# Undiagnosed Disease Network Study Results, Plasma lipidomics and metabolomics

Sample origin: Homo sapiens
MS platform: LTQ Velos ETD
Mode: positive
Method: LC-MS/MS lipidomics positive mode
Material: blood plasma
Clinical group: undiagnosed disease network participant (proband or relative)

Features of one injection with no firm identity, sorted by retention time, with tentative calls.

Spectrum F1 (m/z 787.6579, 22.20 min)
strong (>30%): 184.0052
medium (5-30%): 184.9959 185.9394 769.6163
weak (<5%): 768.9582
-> Ion formula probably C45H90N2O6P+. The selected precursor is its M+2 isotope peak.

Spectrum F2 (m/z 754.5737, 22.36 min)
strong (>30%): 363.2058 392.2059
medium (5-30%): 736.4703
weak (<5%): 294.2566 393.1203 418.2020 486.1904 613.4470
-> The ion is C43H81NO7P+. A better scan would help confirm this.

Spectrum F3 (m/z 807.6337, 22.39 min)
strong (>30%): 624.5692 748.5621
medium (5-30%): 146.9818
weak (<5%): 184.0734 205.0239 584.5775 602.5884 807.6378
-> Tentatively the lipid SM 40:2;O2 (C45H89N2O6P, [M+Na]+). Estimated probability 0.51.
Peak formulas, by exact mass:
m/z 807.6378 precursor
m/z 748.5621 C42H80NNaO6P+ (loss of C3H9N)
m/z 146.9818 C2H5NaO4P+

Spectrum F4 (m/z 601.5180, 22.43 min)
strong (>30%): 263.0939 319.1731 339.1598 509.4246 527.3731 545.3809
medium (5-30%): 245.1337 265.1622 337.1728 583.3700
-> Ion formula probably C39H69O4+. A better scan would help confirm this. Some main peaks are unassigned, so the spectrum may be mixed.

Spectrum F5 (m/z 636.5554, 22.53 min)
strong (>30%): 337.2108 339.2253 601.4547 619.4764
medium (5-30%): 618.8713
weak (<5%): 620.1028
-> The ion is C39H74NO5+. A better scan would help confirm this. Some main peaks are unassigned, so the spectrum may be mixed.

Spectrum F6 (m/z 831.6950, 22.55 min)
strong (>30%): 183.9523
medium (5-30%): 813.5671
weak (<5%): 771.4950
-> Ion formula probably C47H96N2O7P+. A better scan would help confirm this.

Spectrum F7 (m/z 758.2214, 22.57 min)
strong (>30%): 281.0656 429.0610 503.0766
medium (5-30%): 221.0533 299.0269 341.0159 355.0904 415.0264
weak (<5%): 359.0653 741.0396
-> Reads as siloxane background ion. A better scan would help confirm this. Estimated probability 0.93.

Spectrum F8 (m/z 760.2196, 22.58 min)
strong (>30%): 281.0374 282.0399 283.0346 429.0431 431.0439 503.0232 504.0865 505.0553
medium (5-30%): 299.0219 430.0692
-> Reads as siloxane background ion. A better scan would help confirm this. Estimated probability 0.93.

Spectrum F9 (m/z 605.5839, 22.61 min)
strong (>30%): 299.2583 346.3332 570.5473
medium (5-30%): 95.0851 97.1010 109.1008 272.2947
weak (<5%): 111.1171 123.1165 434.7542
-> Neutral losses: H2O + NH3 to 570.5473. By mass alone: 109.1008 C8H13+, 97.1010 C7H13+, 95.0851 C7H11+. No formula scored well. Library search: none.

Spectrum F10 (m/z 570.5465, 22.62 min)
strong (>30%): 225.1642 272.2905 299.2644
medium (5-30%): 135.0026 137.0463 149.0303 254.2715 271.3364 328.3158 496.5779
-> Ion formula probably C35H72NO4+. A better scan would help confirm this. Some main peaks are unassigned, so the spectrum may be mixed.

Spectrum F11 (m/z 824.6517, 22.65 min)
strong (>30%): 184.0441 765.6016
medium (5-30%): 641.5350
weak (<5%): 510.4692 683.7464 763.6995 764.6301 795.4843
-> Ion formula probably C48H91NO7P+. A better scan would help confirm this.

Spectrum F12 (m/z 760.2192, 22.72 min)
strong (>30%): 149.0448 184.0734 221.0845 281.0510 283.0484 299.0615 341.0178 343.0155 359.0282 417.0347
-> No formula scored well. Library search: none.

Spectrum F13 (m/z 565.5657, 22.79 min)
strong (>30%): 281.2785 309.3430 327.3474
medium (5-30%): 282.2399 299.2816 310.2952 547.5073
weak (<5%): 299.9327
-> The ion is C36H73N2O2+. A better scan would help confirm this. Some main peaks are unassigned, so the spectrum may be mixed.

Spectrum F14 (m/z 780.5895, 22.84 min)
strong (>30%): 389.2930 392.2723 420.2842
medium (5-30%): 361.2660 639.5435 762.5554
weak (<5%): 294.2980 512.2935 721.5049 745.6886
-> Ion formula probably C45H83NO7P+.
Peak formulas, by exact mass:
m/z 762.5554 C45H79O7P+•
m/z 389.2930 C24H39NO3+•

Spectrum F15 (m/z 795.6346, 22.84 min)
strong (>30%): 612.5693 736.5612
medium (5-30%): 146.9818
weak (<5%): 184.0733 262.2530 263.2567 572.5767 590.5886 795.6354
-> C44H89N2NaO6P+; most likely C44H89N2O6P as [M+Na]+. No structure assigned. Likely class: Sphingolipids. Estimated probability 0.76.
Peak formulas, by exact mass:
m/z 795.6354 precursor
m/z 736.5612 C41H80NNaO6P+ (loss of C3H9N)
m/z 262.2530 C18H32N+
m/z 146.9818 C2H5NaO4P+

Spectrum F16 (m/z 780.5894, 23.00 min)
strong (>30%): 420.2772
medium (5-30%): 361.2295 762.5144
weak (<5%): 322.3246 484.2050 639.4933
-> Ion formula probably C45H83NO7P+. A better scan would help confirm this. Estimated probability 0.68.
Peak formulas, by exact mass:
m/z 420.2772 C25H41O3P+•

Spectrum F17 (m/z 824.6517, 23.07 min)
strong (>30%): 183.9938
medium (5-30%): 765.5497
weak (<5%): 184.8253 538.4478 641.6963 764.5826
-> C48H91NO7P+; most likely C48H90NO7P as [M+H]+. No structure assigned. Likely class: Glycerophospholipids. A better scan would help confirm this. Estimated probability 0.85.

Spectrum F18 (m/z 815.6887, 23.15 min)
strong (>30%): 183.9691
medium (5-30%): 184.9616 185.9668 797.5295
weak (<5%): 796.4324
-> Ion formula probably C47H94N2O6P+. The selected precursor is its M+2 isotope peak.

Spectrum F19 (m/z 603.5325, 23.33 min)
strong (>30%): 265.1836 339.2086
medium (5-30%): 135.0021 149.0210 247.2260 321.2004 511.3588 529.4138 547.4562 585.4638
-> The ion is C39H71O4+. A better scan would help confirm this. Some main peaks are unassigned, so the spectrum may be mixed.

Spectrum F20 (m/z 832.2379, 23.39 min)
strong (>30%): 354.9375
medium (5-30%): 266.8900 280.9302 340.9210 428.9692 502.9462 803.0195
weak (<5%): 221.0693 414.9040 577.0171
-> Reads as siloxane background ion. A better scan would help confirm this. Estimated probability 0.93.

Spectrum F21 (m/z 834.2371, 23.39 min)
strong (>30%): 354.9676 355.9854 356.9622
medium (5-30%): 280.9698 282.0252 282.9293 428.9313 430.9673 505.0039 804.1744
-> Reads as siloxane background ion. A better scan would help confirm this. Estimated probability 0.93.

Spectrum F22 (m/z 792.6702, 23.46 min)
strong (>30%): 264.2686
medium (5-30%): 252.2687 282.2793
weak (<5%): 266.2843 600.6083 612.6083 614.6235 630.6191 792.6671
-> Probably HexCer 42:2;O2, C48H91NO8, as [M+H-H2O]+. Estimated probability 0.82.
Peak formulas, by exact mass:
m/z 792.6671 precursor
m/z 614.6235 C42H80NO+ (loss of C6H10O6)
m/z 282.2793 C18H36NO+
m/z 264.2686 C18H34N+
m/z 252.2687 C17H34N+

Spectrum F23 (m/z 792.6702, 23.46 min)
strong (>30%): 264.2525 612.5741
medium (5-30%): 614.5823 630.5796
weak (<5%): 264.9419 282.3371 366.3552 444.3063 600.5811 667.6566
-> Ion formula probably C48H90NO7+. A better scan would help confirm this.

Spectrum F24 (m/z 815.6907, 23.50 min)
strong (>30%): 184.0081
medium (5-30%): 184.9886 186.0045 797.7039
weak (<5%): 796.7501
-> Tentatively the lipid SM 42:2;O2 (C47H93N2O6P, [M+H]+). The selected precursor is its M+2 isotope peak. Estimated probability 0.60.

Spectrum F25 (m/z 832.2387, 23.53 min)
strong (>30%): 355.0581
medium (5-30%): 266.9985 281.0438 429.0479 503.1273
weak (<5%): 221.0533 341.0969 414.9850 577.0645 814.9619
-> Reads as siloxane background ion. A better scan would help confirm this. Estimated probability 0.93.

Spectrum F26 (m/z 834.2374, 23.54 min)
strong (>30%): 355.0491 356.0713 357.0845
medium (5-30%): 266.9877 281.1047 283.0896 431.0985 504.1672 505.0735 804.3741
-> Reads as siloxane background ion. A better scan would help confirm this. Estimated probability 0.93.

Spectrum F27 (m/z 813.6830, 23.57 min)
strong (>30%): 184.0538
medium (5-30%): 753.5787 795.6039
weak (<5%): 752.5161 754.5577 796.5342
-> Ion formula probably C47H94N2O6P+. A better scan would help confirm this.

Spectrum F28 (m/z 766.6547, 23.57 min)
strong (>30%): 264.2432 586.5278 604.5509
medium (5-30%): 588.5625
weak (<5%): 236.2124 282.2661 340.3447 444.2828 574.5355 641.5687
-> The ion is C46H88NO7+. A better scan would help confirm this.

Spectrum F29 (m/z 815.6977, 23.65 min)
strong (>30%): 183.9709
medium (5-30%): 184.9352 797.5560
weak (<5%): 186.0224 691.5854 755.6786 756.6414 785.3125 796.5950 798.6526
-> Ion formula probably C47H96N2O6P+. A better scan would help confirm this. Some main peaks are unassigned, so the spectrum may be mixed.

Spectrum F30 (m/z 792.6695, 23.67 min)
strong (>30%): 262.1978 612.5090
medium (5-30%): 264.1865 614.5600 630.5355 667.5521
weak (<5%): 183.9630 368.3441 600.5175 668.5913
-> The ion is C48H90NO7+. A better scan would help confirm this. Some main peaks are unassigned, so the spectrum may be mixed.

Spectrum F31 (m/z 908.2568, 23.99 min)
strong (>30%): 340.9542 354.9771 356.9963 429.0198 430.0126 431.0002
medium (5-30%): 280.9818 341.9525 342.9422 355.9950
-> Reads as siloxane background ion. A better scan would help confirm this. Estimated probability 0.93.

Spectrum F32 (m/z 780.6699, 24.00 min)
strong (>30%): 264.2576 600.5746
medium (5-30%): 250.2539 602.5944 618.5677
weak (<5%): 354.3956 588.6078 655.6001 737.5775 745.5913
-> The ion is C47H90NO7+. A better scan would help confirm this.

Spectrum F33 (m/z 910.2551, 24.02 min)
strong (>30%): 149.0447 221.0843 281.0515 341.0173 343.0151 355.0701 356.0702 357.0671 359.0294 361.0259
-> By mass alone: 149.0447 C5H9O5+. No formula scored well. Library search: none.

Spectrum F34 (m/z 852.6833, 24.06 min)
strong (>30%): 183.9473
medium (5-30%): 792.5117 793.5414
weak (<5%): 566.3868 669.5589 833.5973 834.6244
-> Ion formula probably C50H95NO7P+. A better scan would help confirm this. Some main peaks are unassigned, so the spectrum may be mixed.
